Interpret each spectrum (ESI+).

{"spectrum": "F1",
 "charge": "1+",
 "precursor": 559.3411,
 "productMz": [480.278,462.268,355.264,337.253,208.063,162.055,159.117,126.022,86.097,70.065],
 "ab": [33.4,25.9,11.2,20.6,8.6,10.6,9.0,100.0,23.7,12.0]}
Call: Tentative composition C28H51N2O7S+. It comes off at 226 s.
Possible structures for C28H47NO7S [M+NH4]+ (probability): 11% CC(CCC(=O)NCCS(=O)(=O)O)C1CCC2C3C(=O)CC4CC(OCCO)CCC4(C)C3CCC12C (in silico) | 89% something else

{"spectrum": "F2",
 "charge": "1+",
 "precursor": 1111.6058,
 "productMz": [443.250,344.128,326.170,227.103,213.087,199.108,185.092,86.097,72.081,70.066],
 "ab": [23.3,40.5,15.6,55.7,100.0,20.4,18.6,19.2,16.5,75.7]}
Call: Tentative composition C52H84N10NaO15+. Another ion of the same compound would help confirm this. It comes off at 228 s.

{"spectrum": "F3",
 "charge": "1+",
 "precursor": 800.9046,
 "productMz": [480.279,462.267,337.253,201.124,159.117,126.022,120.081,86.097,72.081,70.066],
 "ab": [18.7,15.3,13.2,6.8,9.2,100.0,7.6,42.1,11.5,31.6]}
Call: Small ions: 86.097 C5H12N+, 72.081 C4H10N+, 70.066 C4H8N+. Formula: undetermined. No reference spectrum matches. It comes off at 226 s.

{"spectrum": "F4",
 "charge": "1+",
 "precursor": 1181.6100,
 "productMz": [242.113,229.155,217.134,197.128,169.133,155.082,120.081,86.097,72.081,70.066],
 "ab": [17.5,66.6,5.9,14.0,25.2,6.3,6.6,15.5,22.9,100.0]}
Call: Small ions: 86.097 C5H12N+, 72.081 C4H10N+, 70.066 C4H8N+. Formula: undetermined. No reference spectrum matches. It comes off at 227 s.

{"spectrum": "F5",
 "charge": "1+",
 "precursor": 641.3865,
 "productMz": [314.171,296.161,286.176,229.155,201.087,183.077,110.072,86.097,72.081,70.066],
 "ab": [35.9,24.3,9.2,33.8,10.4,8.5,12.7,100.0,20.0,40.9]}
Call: Likely formula C30H52N6O9 ([M+H]+, ion C30H53N6O9+). It comes off at 227 s.

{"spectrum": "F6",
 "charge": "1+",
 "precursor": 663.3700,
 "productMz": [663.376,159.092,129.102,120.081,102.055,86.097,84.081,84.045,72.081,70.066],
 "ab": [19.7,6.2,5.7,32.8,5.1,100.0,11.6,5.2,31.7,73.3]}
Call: Likely formula C30H52N6O9 ([M+Na]+, ion C30H52N6NaO9+). Another ion of the same compound would help confirm this. It comes off at 228 s.

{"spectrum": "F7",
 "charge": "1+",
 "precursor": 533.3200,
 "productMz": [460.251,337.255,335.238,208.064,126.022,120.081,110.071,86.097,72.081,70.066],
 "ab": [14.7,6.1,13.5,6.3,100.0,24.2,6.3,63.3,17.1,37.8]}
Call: Small ions: 120.081 C8H10N+, 86.097 C5H12N+, 70.066 C4H8N+. Formula: undetermined. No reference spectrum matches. It comes off at 227 s.

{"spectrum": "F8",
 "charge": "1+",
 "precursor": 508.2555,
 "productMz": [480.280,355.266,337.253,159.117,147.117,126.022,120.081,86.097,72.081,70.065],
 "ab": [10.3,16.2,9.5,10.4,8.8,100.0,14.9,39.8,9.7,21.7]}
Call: Small ions: 120.081 C8H10N+, 86.097 C5H12N+, 70.065 C4H8N+. Formula: undetermined. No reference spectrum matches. It comes off at 228 s.

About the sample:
Organism: Mus musculus
Instrument: Q Exactive
Study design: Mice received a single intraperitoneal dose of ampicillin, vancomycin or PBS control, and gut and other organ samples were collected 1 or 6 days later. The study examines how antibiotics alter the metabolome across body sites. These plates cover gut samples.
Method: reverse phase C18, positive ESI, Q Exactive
Extract: methanol-water (1:1)
Title: ABX 3D Mouse Plates 1-16
Tags: 3DMouse
